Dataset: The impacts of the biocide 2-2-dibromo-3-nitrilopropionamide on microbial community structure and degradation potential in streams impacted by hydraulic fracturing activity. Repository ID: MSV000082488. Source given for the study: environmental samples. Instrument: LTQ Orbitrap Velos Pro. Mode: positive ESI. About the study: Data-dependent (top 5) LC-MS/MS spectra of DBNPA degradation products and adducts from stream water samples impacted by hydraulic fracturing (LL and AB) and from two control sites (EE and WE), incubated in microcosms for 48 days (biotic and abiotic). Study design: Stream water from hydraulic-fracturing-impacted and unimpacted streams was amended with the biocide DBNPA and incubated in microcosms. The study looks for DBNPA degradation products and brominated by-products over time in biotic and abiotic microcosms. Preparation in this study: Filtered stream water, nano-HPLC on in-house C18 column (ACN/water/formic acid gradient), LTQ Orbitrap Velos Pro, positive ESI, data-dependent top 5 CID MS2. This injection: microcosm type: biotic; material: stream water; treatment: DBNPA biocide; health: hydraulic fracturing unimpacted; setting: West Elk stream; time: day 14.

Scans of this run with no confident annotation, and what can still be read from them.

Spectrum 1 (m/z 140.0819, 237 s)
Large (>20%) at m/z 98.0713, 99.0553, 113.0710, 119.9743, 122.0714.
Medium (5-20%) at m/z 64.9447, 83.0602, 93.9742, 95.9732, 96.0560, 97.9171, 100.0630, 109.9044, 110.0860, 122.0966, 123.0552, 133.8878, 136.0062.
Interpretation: Unknown.

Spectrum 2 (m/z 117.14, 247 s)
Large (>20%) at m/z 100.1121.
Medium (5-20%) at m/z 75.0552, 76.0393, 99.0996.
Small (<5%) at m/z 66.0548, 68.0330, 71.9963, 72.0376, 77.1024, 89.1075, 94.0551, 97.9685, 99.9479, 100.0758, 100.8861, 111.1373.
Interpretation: Unassigned.

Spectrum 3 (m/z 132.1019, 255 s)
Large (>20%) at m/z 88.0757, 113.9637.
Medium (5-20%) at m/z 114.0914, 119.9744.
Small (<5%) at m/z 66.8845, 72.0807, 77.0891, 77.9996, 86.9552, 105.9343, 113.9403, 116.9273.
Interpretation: No confident match or formula.

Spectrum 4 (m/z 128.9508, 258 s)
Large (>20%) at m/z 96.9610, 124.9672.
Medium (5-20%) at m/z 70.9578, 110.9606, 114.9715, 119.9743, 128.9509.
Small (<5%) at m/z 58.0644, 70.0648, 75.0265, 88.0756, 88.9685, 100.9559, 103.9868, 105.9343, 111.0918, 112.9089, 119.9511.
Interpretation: Likely inorganic or metal-containing ion.

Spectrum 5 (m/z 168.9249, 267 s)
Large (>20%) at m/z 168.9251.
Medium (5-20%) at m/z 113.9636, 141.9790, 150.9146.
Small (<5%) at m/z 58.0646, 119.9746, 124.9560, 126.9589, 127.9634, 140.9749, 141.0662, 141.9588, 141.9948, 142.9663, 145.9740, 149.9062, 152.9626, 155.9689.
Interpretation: Likely inorganic or metal-containing ion.

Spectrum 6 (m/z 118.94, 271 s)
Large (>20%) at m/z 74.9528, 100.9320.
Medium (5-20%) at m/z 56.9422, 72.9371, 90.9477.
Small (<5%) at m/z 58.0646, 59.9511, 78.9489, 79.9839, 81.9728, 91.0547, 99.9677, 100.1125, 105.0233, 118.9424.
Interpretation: Likely inorganic or metal-containing ion.

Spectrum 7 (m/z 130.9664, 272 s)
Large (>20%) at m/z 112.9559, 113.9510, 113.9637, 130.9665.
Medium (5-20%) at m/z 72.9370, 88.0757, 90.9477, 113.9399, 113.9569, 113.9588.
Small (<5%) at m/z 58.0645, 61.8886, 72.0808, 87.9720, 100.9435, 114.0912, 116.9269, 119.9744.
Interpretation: Likely inorganic or metal-containing ion.

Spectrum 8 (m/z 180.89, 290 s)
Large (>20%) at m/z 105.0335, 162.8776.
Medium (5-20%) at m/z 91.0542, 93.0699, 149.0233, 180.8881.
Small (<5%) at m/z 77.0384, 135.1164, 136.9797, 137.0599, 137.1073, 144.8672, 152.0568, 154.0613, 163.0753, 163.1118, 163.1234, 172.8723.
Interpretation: No confident match or formula.

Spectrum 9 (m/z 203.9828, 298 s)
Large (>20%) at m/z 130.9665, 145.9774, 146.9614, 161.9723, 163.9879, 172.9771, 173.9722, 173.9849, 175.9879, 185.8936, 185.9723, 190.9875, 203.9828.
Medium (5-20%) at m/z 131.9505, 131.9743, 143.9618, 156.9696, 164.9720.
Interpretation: Likely inorganic or metal-containing ion.

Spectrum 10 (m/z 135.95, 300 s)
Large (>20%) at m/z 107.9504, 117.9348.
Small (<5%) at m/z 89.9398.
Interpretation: Likely inorganic or metal-containing ion.

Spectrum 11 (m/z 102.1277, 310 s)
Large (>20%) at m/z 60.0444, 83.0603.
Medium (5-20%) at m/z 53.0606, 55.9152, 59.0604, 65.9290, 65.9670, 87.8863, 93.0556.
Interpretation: No annotation.

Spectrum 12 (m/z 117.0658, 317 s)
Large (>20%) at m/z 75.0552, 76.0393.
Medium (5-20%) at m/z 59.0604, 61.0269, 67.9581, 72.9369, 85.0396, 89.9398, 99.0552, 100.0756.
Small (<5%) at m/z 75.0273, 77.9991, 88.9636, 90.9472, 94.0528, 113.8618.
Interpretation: No confident match or formula.

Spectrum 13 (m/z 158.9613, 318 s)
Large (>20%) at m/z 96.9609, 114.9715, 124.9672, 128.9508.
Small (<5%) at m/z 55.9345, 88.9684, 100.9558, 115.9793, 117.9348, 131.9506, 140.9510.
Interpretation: Likely inorganic or metal-containing ion.

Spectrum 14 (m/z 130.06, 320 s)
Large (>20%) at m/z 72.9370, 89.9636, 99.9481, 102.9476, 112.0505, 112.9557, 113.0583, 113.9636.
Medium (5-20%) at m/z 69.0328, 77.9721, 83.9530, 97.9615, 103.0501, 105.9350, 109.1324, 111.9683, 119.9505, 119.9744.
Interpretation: Not annotated.

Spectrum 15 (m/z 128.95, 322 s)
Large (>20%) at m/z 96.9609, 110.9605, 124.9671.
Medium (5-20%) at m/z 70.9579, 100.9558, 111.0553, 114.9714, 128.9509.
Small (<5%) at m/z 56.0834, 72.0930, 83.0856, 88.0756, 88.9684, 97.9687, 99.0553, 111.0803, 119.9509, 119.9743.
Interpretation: Likely inorganic or metal-containing ion.
